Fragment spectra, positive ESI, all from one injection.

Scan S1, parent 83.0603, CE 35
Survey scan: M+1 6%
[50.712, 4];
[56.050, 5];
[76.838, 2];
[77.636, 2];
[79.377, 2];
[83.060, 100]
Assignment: Composition C4H7N2+; not identified further. This scan alone may not settle the call. Eluted at 462 s.

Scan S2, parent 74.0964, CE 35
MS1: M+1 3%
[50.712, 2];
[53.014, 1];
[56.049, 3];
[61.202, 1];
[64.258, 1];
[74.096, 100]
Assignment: Ion formula probably C4H12N+. This scan alone may not settle the call. Eluted at 461 s.

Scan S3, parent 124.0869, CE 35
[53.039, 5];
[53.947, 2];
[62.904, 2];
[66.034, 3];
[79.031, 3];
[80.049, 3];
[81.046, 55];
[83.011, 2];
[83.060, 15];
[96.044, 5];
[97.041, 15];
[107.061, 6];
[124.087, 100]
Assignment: C6H10N3+; most likely C6H9N3 as [M+H]+. No structure assigned. The spectrum may be mixed. Eluted at 466 s.

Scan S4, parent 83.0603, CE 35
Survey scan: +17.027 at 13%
[50.712, 3];
[56.049, 7] [C3H6N+];
[61.823, 2];
[63.876, 2];
[83.060, 100] [precursor]
Assignment: C4H7N2+; most likely C4H6N2 as [M+H]+. No structure assigned. This scan alone may not settle the call. Estimated probability 0.72. Eluted at 438 s.
Candidates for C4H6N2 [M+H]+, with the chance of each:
Fomepizole, Cc1cn[nH]c1 (33%)
1-Methylimidazole, Cn1ccnc1 (9%)
4-methylimidazole, Cc1cnc[nH]1 (3%)
something else (55%)

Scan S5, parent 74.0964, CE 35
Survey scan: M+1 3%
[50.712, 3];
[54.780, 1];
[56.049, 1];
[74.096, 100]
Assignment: Composition C4H12N+; not identified further. This scan alone may not settle the call. Eluted at 438 s.

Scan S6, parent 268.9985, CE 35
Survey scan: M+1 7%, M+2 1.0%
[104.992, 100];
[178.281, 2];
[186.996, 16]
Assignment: Likely salt cluster ion: C6H9O6Na4+. Estimated probability 0.97. Eluted at 434 s.

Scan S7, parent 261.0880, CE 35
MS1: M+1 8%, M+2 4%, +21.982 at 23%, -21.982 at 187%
[84.081, 2] [C5H10N+];
[100.076, 2] [C5H10NO+];
[112.100, 1];
[128.094, 1];
[131.118, 1] [C6H15N2O+];
[143.118, 1] [C7H15N2O+];
[157.134, 8] [C8H17N2O+];
[174.020, 1] [C4H9NNaO3S+];
[261.089, 100] [precursor]
Assignment: [M+Na]+ of C8H18N2O4S, probably 4-(2-Hydroxyethyl)-1-piperazineethanesulfonic acid, O=S(=O)(O)CCN1CCN(CCO)CC1. Class: Diazinanes. Estimated probability 0.88. Eluted at 441 s.
Candidates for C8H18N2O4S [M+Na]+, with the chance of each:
4-(2-Hydroxyethyl)-1-piperazineethanesulfonic acid, O=S(=O)(O)CCN1CCN(CCO)CC1 (88%)
something else (12%)

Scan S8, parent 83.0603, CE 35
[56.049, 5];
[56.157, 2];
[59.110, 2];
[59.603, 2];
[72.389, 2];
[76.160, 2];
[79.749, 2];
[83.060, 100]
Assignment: Composition C4H7N2+; not identified further. This scan alone may not settle the call. Eluted at 433 s.

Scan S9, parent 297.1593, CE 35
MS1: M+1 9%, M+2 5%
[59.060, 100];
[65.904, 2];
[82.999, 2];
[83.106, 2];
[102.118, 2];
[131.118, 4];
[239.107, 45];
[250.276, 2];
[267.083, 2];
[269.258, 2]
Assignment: Ranked ion formulas (unconfirmed): C18H21N2O2+, score 0.68. The first would be C18H20N2O2 as [M+H]+. If C18H21N2O2+: assigned ions: 239.107 C16H15O2+, 59.060 C2H7N2+. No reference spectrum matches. Eluted at 443 s.

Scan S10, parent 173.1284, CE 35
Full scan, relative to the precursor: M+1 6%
[55.943, 3];
[56.049, 8] [C3H6N+];
[58.065, 5] [C3H8N+];
[70.065, 18] [C4H8N+];
[72.044, 4] [C3H6NO+];
[76.018, 4];
[84.068, 5];
[84.081, 11] [C5H10N+];
[87.044, 67] [C4H7O2+];
[87.092, 6] [C4H11N2+];
[88.076, 17] [C4H10NO+];
[112.076, 30] [C6H10NO+];
[113.107, 36] [C6H13N2+];
[127.087, 7] [C6H11N2O+];
[130.086, 54] [C6H12NO2+];
[131.118, 54] [C6H15N2O+];
[145.134, 4] [C7H17N2O+];
[155.082, 5];
[160.939, 3];
[173.129, 100] [precursor]
Assignment: Tentatively 1-[4-(2-hydroxyethyl)piperazin-1-yl]ethanone, CC(=O)N1CCN(CCO)CC1 or a related isomer (C8H16N2O2, [M+H]+). Estimated probability 0.51. Eluted at 438 s.
Candidates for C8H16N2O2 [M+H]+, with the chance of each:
1-[4-(2-hydroxyethyl)piperazin-1-yl]ethanone, CC(=O)N1CCN(CCO)CC1 (40%)
2-piperazin-1-ylethyl acetate, CC(=O)OCCN1CCNCC1 (11%)
something else (49%)

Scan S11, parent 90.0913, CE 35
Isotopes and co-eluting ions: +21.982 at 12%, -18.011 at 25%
[50.712, 5];
[69.127, 4];
[70.065, 8];
[72.081, 100] [C4H10N+];
[73.779, 4];
[75.397, 5];
[76.215, 4];
[83.833, 4];
[90.091, 73] [precursor]
Assignment: Tentatively Dimethylethanolamine, CN(C)CCO or a related isomer (C4H11NO, [M+H]+). Estimated probability 0.52. Eluted at 465 s.
Candidates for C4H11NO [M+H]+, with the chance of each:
Dimethylethanolamine, CN(C)CCO (45%)
something else (55%)

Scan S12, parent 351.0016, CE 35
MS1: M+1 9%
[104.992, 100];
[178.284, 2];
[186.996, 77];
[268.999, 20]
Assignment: Likely salt cluster ion: C8H12O8Na5+. Estimated probability 0.97. Eluted at 429 s.

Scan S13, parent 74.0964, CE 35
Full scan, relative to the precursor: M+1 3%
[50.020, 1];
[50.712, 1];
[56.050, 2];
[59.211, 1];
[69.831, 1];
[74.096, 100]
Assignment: Ion formula probably C4H12N+. This scan alone may not settle the call. Eluted at 456 s.

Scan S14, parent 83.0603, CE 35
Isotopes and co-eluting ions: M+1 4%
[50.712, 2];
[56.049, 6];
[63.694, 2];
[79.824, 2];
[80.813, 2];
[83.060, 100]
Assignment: Composition C4H7N2+; not identified further. This scan alone may not settle the call. Eluted at 448 s.

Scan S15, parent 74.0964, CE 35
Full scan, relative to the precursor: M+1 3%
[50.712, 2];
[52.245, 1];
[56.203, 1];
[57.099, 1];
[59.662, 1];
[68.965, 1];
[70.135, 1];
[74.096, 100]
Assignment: Ion formula probably C4H12N+. This scan alone may not settle the call. Eluted at 465 s.

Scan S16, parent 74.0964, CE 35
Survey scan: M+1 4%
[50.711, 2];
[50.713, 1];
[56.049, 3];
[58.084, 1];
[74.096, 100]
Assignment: Composition C4H12N+; not identified further. This scan alone may not settle the call. Eluted at 442 s.

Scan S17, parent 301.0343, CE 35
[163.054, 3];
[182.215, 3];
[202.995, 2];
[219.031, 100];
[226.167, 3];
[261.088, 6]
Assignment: Ranked ion formulas (unconfirmed): C13H9ClF3N2O+, score 0.14. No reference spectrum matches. Eluted at 434 s.

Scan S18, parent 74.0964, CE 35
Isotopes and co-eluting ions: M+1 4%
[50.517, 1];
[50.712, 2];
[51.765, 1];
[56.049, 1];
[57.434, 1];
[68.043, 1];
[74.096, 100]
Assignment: Ion formula probably C4H12N+. This scan alone may not settle the call. Eluted at 451 s.

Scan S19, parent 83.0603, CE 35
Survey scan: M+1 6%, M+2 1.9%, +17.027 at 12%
[50.917, 2];
[56.049, 5] [C3H6N+];
[83.060, 100] [precursor]
Assignment: C4H7N2+; most likely C4H6N2 as [M+H]+. No structure assigned. This scan alone may not settle the call. Estimated probability 0.84. Eluted at 457 s.
Candidates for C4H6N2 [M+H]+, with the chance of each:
Fomepizole, Cc1cn[nH]c1 (37%)
1-Methylimidazole, Cn1ccnc1 (13%)
4-methylimidazole, Cc1cnc[nH]1 (4%)
something else (46%)

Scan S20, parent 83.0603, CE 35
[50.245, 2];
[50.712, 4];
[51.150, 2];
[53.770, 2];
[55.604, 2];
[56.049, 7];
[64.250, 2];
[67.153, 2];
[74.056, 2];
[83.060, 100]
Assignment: Composition C4H7N2+; not identified further. This scan alone may not settle the call. Eluted at 443 s.

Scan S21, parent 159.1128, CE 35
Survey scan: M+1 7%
[56.049, 2];
[58.065, 2];
[70.065, 9] [C4H8N+];
[72.044, 1];
[72.081, 2];
[73.028, 1];
[84.068, 1];
[84.081, 4];
[87.092, 2];
[88.076, 13] [C4H10NO+];
[98.060, 4];
[113.107, 4] [C6H13N2+];
[116.071, 2];
[129.102, 2];
[131.118, 100] [C6H15N2O+];
[159.113, 28] [precursor]
Assignment: [M+H]+ of C7H14N2O2, probably 4-(2-hydroxyethyl)piperazine-1-carbaldehyde, O=CN1CCN(CCO)CC1. Estimated probability 0.74. Eluted at 446 s.
Candidates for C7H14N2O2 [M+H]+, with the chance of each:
4-(2-hydroxyethyl)piperazine-1-carbaldehyde, O=CN1CCN(CCO)CC1 (74%)
1-(2-hydroxyethyl)-3-methylpiperazin-2-one, CC1NCCN(CCO)C1=O (3%)
something else (23%)

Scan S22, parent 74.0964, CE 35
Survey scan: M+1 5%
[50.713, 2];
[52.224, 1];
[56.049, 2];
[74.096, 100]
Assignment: Composition C4H12N+; not identified further. This scan alone may not settle the call. Eluted at 447 s.

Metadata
Sample origin: Homo sapiens
MS platform: Thermo Orbitrap Fusion Lumos Tribrid
Sample: clinical group: leukemia; material: pre-infusion CD19 CAR-T cells; method: HILIC positive mode; sample source: CAR-T cells; outcome: Long term responders
Data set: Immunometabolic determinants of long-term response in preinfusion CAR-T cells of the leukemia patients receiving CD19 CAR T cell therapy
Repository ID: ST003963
